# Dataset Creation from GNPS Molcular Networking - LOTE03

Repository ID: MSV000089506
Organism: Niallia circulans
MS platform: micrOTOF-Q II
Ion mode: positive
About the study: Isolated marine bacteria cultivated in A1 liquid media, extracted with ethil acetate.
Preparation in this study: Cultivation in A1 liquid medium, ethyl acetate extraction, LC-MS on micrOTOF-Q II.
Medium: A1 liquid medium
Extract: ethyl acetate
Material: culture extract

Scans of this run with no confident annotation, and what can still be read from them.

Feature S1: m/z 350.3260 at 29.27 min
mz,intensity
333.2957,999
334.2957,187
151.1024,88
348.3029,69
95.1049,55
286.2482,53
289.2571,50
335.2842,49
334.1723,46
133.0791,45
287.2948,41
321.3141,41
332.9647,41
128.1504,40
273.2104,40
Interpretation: Best ion formula, uncertain: C19H44NO4+. A better scan would help confirm this.

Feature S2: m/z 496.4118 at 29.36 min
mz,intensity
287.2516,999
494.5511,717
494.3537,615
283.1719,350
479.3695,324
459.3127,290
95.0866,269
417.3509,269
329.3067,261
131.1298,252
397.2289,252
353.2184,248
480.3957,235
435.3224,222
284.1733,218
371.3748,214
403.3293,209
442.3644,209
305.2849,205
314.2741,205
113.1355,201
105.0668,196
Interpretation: Low-mass fragments fit 131.1298 C5H15N4+, 95.0866 C7H11+.

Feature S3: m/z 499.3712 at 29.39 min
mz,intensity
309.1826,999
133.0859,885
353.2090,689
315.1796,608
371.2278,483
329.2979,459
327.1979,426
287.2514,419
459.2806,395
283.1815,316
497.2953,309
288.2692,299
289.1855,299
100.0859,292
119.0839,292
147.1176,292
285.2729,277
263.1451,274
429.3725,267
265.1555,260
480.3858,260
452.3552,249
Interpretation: Low-mass fragments fit 147.1176 C11H15+, 100.0859 C4H10N3+.

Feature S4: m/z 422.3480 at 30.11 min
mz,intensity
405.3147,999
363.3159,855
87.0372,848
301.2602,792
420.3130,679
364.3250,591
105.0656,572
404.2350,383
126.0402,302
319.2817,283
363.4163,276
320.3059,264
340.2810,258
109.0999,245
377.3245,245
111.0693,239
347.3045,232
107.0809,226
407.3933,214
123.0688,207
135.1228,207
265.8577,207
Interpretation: Low-mass fragments fit 107.0809 C3H11N2O2+, 105.0656 C3H9N2O2+.

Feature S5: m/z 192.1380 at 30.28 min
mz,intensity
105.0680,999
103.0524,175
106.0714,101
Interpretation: Best ion formula, uncertain: C12H18NO+. This spectrum alone may not be enough to confirm it. Some main peaks are unassigned, so the spectrum may be mixed.

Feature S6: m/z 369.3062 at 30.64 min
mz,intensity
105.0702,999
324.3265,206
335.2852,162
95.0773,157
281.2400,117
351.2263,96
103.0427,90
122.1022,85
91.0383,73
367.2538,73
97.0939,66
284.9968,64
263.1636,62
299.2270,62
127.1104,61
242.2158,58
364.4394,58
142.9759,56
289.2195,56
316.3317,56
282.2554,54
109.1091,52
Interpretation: Low-mass fragments fit 105.0702 C8H9+, 91.0383 C3H7O3+.

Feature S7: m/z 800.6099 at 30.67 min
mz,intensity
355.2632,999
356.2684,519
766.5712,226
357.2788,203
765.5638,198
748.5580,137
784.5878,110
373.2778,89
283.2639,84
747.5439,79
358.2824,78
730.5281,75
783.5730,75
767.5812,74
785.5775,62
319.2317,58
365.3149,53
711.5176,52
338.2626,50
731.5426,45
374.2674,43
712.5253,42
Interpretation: Best ion formula, uncertain: C48H82NO8+. Estimated probability 0.73.
Possible structures for C48H78O8 [M+NH4]+ (probability): CC(CCC(=O)O)C1CCC2C3C(O)CC4CC(OC(=O)CCC(C)C5CCC6C7C(O)CC8CC(O)CCC8(C)C7CC(O)C56C)CCC4(C)C3CCC12C (0.30); CC(CCC(=O)OC1CCC2(C)C(C1)CC(O)C1C2CC(O)C2(C)C(C(C)CCC(=O)O)CCC12)C1CCC2C3C(O)CC4CC(O)CCC4(C)C3CCC12C (0.19); CC(CCC(=O)OC1CCC2(C)C(C1)CC(O)C1C2CC(O)C2(C)C(C(C)CCC(=O)O)CCC12)C1CCC2C3CCC4CC(O)CCC4(C)C3CC(O)C12C (0.05); not listed (0.46)
Fragment ions: 784.5878 C48H80O8+•; 783.5730 C48H79O8+; 766.5712 C48H78O7+•; 765.5638 C48H77O7+; 731.5426 C44H75O8+; 730.5281 C43H72NO8+; 711.5176 C44H71O7+; 357.2788 C24H37O2+; 355.2632 C24H35O2+; 283.2639 C18H35O2+

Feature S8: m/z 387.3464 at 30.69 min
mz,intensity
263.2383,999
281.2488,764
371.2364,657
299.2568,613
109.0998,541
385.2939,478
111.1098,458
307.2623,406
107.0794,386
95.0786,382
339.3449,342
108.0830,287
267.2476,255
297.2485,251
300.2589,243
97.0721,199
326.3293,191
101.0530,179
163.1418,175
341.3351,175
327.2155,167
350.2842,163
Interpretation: Mass differences fit CH4S to 339.3449.
